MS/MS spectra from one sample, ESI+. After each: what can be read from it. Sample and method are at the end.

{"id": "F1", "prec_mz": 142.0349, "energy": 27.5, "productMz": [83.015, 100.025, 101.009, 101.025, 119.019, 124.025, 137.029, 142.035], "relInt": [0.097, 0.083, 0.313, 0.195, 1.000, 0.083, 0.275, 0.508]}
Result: Probably not a sample metabolite as such: magnesium adduct ion, MgC4H8NO3+.

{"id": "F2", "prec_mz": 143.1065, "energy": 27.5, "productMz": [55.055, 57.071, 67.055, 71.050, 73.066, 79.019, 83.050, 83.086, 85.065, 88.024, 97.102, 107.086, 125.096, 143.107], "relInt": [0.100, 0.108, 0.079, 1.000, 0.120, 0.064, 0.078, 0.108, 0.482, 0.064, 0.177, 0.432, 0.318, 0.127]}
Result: C8H15O2+; most likely C8H14O2 as [M+H]+. No structure assigned.
Peak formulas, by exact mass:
  m/z 55.055 C4H7+
  m/z 57.071 C4H9+
  m/z 67.055 C5H7+
  m/z 71.050 C4H7O+
  m/z 73.066 C4H9O+
  m/z 83.050 C5H7O+
  m/z 83.086 C6H11+
  m/z 85.065 C5H9O+
  m/z 97.102 C7H13+
  m/z 107.086 C8H11+
  m/z 125.096 C8H13O+
  m/z 143.107 C8H15O2+ precursor

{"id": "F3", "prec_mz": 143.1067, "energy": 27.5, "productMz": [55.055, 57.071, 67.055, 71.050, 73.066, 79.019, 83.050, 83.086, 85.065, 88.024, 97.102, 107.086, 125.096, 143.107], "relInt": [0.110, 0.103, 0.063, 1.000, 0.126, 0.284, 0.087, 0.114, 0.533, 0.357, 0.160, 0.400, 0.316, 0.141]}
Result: C8H15O2+; most likely C8H14O2 as [M+H]+. No structure assigned.
Peak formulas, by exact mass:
  m/z 55.055 C4H7+
  m/z 57.071 C4H9+
  m/z 67.055 C5H7+
  m/z 71.050 C4H7O+
  m/z 73.066 C4H9O+
  m/z 83.050 C5H7O+
  m/z 83.086 C6H11+
  m/z 85.065 C5H9O+
  m/z 97.102 C7H13+
  m/z 107.086 C8H11+
  m/z 125.096 C8H13O+
  m/z 143.107 C8H15O2+ precursor

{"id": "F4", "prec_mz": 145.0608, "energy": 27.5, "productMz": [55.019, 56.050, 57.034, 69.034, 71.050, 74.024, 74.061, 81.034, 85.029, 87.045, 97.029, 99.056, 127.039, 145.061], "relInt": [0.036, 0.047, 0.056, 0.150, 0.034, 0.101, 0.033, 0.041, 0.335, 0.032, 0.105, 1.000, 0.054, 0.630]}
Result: C5H9N2O3+; most likely C5H8N2O3 as [M+H]+. No structure assigned. Likely class: Carboxylic acids and derivatives.
Chance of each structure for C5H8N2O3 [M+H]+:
  5-methyl-2-oxoimidazolidine-4-carboxylic acid, CC1NC(=O)NC1C(=O)O 17%
  2-oxo-1,3-diazinane-4-carboxylic acid, O=C1NCCC(C(=O)O)N1 6%
  Nitrosoproline, O=NN1CCCC1C(=O)O 4%
  something else 73%
Peak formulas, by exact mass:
  m/z 56.050 C3H6N+
  m/z 57.034 C3H5O+
  m/z 69.034 C4H5O+
  m/z 74.024 C2H4NO2+
  m/z 85.029 C4H5O2+
  m/z 99.056 C4H7N2O+
  m/z 145.061 C5H9N2O3+ precursor

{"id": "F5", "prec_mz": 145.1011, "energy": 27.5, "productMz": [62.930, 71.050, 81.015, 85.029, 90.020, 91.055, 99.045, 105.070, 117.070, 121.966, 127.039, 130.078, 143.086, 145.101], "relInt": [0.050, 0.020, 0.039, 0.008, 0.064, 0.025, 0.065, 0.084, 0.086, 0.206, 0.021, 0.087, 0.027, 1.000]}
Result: Best ion formula, uncertain: C11H13+. This spectrum alone may not be enough to confirm it.

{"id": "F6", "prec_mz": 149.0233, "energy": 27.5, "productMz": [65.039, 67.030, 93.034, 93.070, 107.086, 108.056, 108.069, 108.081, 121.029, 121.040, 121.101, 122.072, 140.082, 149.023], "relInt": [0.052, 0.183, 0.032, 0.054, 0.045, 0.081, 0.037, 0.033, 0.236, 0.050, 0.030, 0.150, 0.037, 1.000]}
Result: Best ion formula, uncertain: C8H5O3+.

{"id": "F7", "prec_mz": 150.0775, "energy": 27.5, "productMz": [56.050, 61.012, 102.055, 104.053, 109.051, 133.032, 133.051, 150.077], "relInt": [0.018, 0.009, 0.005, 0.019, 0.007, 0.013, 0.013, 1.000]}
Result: Best ion formula, uncertain: C6H8N5+.

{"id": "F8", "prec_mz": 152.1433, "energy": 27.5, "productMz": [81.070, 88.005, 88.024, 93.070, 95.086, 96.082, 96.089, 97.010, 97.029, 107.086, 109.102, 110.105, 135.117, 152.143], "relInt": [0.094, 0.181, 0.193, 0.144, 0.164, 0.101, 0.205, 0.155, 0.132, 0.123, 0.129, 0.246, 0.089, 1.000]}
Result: The ion is C10H18N+.

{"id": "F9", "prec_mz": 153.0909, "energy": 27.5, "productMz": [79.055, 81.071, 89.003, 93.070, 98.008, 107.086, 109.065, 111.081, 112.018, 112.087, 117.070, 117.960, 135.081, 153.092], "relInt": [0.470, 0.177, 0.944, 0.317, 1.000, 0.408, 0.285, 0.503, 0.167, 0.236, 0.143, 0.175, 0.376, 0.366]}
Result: The ion is C9H13O2+.

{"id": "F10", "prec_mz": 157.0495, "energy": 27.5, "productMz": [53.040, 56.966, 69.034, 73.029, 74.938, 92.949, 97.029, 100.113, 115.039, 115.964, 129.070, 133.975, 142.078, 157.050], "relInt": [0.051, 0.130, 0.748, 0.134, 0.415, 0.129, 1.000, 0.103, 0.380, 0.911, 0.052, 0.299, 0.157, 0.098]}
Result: C7H9O4+; most likely C7H8O4 as [M+H]+. No structure assigned.
Peak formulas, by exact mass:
  m/z 53.040 C4H5+
  m/z 69.034 C4H5O+
  m/z 73.029 C3H5O2+
  m/z 97.029 C5H5O2+
  m/z 115.039 C5H7O3+
  m/z 157.050 C7H9O4+ precursor

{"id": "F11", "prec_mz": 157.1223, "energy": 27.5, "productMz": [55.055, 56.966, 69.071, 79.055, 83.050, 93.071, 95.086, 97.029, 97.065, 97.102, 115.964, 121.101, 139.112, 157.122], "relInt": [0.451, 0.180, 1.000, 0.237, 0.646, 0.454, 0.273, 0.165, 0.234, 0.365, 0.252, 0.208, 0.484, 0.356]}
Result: C9H17O2+; most likely C9H16O2 as [M+H]+. No structure assigned. Likely class: Lactones.
Chance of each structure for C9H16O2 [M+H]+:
  Delta-nonalactone, CCCCC1CCCC(=O)O1 28%
  -Nonanolactone, CCCCCC1CCC(=O)O1 14%
  3-Methyl-4-octanolide, CCCCC1OC(=O)CC1C 5%
  4-Hydroxynonenal, CCCCCC(O)C=CC=O 3%
  something else 50%
Peak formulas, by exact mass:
  m/z 55.055 C4H7+
  m/z 69.071 C5H9+
  m/z 79.055 C6H7+
  m/z 83.050 C5H7O+
  m/z 93.071 C7H9+
  m/z 95.086 C7H11+
  m/z 97.065 C6H9O+
  m/z 97.102 C7H13+
  m/z 121.101 C9H13+
  m/z 139.112 C9H15O+
  m/z 157.122 C9H17O2+ precursor

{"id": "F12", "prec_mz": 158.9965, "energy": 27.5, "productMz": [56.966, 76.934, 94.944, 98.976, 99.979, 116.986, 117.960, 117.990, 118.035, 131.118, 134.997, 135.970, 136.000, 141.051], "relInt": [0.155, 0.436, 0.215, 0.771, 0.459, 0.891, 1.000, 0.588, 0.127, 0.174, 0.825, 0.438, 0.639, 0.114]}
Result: Losses from the precursor: C2H2O to 116.986, C2H4O2 to 98.976.

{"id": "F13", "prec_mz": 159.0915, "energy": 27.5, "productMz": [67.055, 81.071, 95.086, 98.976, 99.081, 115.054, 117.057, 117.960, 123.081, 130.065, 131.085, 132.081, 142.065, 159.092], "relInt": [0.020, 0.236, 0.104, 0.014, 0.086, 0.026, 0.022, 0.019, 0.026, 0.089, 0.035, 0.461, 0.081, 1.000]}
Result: C10H11N2+; most likely C10H10N2 as [M+H]+. No structure assigned.
Peak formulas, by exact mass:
  m/z 67.055 C5H7+
  m/z 81.071 C6H9+
  m/z 115.054 C9H7+
  m/z 130.065 C9H8N+
  m/z 132.081 C9H10N+
  m/z 142.065 C10H8N+
  m/z 159.092 C10H11N2+ precursor

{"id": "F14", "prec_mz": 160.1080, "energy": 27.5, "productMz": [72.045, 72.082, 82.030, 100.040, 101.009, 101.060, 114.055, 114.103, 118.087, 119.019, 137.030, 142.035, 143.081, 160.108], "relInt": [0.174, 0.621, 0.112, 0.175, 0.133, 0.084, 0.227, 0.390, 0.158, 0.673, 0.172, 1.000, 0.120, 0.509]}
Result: C6H14N3O2+; most likely C6H13N3O2 as [M+H]+. No structure assigned.

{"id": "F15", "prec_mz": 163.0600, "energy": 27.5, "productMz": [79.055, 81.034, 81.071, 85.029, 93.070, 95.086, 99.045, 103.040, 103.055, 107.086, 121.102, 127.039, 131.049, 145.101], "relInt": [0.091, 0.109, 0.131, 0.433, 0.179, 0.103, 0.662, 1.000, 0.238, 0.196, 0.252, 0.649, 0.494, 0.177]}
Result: Losses from the precursor: 2 H2O to 127.039, C2H4O2 to 103.040, CH2O2 + H2O to 99.045. By mass alone: 103.040 C4H7O3+, 99.045 C5H7O2+, 93.070 C7H9+, 85.029 C4H5O2+, 79.055 C6H7+.

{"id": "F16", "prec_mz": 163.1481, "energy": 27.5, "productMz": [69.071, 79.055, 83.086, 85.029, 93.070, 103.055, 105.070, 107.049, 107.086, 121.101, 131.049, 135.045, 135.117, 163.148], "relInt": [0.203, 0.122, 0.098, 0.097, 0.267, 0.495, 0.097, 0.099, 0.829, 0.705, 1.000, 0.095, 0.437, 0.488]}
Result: The ion is C12H19+.
Peak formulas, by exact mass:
  m/z 69.071 C5H9+
  m/z 79.055 C6H7+
  m/z 83.086 C6H11+
  m/z 93.070 C7H9+
  m/z 105.070 C8H9+
  m/z 107.086 C8H11+
  m/z 121.101 C9H13+
  m/z 135.117 C10H15+
  m/z 163.148 C12H19+ precursor

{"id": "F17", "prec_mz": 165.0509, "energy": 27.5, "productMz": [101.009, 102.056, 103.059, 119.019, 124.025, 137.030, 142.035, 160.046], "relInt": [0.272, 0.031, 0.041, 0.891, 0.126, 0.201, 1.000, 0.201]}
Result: Probably not a sample metabolite as such: magnesium adduct ion, MgC6H9N2O2+.

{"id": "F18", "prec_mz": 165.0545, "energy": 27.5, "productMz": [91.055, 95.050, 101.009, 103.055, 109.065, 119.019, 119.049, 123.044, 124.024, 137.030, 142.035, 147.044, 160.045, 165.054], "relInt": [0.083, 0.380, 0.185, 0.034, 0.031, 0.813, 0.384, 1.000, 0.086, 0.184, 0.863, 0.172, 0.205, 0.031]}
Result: The ion is C9H9O3+. Some main peaks are unassigned, so the spectrum may be mixed.

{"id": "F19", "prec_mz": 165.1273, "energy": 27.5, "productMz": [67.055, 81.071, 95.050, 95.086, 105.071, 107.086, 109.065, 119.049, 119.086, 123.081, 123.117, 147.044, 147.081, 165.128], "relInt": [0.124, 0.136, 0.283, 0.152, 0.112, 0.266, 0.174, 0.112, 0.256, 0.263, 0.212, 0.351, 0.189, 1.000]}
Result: The ion is C11H17O+.
Chance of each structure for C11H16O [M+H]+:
  Jasmone, CCC=CCC1=C(C)CCC1=O 16%
  something else 84%
Peak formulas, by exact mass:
  m/z 67.055 C5H7+
  m/z 81.071 C6H9+
  m/z 95.050 C6H7O+
  m/z 95.086 C7H11+
  m/z 105.071 C8H9+
  m/z 107.086 C8H11+
  m/z 109.065 C7H9O+
  m/z 119.086 C9H11+
  m/z 123.081 C8H11O+
  m/z 123.117 C9H15+
  m/z 165.128 C11H17O+ precursor

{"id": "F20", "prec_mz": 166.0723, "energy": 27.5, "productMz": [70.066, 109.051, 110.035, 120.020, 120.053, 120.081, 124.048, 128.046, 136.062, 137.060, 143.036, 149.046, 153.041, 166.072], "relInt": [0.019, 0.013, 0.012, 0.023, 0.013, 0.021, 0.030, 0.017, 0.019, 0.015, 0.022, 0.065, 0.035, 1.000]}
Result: C6H8N5O+; most likely C6H7N5O as [M+H]+. No structure assigned.

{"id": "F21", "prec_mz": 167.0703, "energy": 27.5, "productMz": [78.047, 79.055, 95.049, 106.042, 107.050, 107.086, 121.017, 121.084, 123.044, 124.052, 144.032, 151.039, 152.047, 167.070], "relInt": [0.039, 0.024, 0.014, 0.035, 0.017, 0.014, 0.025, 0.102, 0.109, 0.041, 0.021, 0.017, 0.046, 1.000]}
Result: Losses from the precursor: C2H4O2 to 107.050. By mass alone: 123.044 C7H7O2+, 107.086 C8H11+, 107.050 C7H7O+, 95.049 C6H7O+, 79.055 C6H7+.

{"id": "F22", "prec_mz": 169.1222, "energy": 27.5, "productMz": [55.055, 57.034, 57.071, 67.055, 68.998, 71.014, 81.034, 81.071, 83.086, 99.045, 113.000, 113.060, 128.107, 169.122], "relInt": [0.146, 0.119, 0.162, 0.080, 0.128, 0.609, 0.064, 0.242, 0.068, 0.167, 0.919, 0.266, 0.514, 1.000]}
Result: C10H17O2+; most likely C10H16O2 as [M+H]+. No structure assigned.
Chance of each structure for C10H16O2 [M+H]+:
  dec-1-ene-1,3-dione, CCCCCCCC(=O)C=C=O 16%
  something else 84%
Peak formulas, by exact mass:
  m/z 55.055 C4H7+
  m/z 57.034 C3H5O+
  m/z 57.071 C4H9+
  m/z 67.055 C5H7+
  m/z 68.998 C3HO2+
  m/z 71.014 C3H3O2+
  m/z 81.034 C5H5O+
  m/z 81.071 C6H9+
  m/z 83.086 C6H11+
  m/z 99.045 C5H7O2+
  m/z 113.060 C6H9O2+
  m/z 169.122 C10H17O2+ precursor

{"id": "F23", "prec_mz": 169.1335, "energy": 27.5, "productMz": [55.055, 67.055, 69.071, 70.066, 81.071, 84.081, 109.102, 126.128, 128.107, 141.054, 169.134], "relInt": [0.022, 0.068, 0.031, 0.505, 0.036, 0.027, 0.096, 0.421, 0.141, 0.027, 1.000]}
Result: C9H17N2O+; most likely C9H16N2O as [M+H]+. No structure assigned.
Peak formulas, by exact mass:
  m/z 55.055 C4H7+
  m/z 67.055 C5H7+
  m/z 69.071 C5H9+
  m/z 70.066 C4H8N+
  m/z 81.071 C6H9+
  m/z 84.081 C5H10N+
  m/z 109.102 C8H13+
  m/z 126.128 C8H16N+
  m/z 128.107 C7H14NO+
  m/z 169.134 C9H17N2O+ precursor

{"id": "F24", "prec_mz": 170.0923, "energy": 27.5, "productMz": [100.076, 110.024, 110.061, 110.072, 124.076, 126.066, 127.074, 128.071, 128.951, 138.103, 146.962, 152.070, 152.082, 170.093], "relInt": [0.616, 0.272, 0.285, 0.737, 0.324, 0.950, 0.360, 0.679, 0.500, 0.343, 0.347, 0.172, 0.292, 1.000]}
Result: C7H12N3O2+; most likely C7H11N3O2 as [M+H]+. No structure assigned.
Peak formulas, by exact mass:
  m/z 100.076 C5H10NO+
  m/z 110.024 C5H4NO2+
  m/z 110.061 C6H8NO+
  m/z 110.072 C5H8N3+
  m/z 126.066 C5H8N3O+
  m/z 128.071 C6H10NO2+
  m/z 152.082 C7H10N3O+
  m/z 170.093 C7H12N3O2+ precursor

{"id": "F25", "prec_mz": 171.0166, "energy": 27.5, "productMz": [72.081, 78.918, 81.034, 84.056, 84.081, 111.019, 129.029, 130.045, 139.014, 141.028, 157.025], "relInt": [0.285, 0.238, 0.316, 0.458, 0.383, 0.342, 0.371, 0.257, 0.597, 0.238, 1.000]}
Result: Unassigned.

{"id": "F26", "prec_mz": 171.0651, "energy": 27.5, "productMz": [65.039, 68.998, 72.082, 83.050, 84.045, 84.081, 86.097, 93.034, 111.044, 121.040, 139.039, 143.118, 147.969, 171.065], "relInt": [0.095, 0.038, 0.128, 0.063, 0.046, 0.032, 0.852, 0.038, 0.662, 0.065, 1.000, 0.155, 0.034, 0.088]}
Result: Losses from the precursor: CH4O to 139.039, C2H4O2 to 111.044. By mass alone: 139.039 C7H7O3+, 111.044 C6H7O2+, 83.050 C5H7O+.

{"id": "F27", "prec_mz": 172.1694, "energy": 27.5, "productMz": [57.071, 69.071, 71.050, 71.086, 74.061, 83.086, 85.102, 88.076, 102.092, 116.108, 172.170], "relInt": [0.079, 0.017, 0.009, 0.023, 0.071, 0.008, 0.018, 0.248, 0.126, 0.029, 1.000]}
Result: Likely Decanamide, CCCCCCCCCC(N)=O (C10H21NO, [M+H]+). Likely class: Fatty Acyls.
Chance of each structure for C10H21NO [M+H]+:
  Decanamide, CCCCCCCCCC(N)=O 74%
  something else 26%
Peak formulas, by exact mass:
  m/z 57.071 C4H9+ from *CCCC
  m/z 69.071 C5H9+
  m/z 71.086 C5H11+ from *CCCCC
  m/z 74.061 C3H8NO+
  m/z 85.102 C6H13+ from *CCCCCC
  m/z 88.076 C4H10NO+ from *CCCC(N)=O
  m/z 102.092 C5H12NO+ from *CCCCC(N)=O
  m/z 116.108 C6H14NO+ from *CCCCCC(N)=O
  m/z 172.170 C10H22NO+ precursor

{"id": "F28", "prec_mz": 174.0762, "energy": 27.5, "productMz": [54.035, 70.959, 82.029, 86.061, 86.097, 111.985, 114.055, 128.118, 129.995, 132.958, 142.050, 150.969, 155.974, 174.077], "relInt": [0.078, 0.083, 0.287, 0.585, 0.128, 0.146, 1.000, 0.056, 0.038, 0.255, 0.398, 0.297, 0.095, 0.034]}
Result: C7H12NO4+; most likely C7H11NO4 as [M+H]+. No structure assigned.
Chance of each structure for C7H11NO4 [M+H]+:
  dimethyl 2-iminopentanedioate, COC(=O)CCC(=N)C(=O)OC 16%
  something else 84%
Peak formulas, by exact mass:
  m/z 54.035 C3H4N+
  m/z 82.029 C4H4NO+
  m/z 86.061 C4H8NO+
  m/z 86.097 C5H12N+
  m/z 114.055 C5H8NO2+
  m/z 142.050 C6H8NO3+
  m/z 174.077 C7H12NO4+ precursor

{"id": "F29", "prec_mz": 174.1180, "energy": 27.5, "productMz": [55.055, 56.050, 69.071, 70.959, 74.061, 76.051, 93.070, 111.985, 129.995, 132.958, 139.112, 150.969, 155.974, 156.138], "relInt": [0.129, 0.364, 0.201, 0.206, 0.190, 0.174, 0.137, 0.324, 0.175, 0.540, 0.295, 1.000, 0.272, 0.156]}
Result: Not annotated.

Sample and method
Source given for the study: Astragalus membranaceus
Acquired on: Q Exactive
Data set: Reference metabolome of Astragalus membranaceus, several tissues, redundant spectra removed
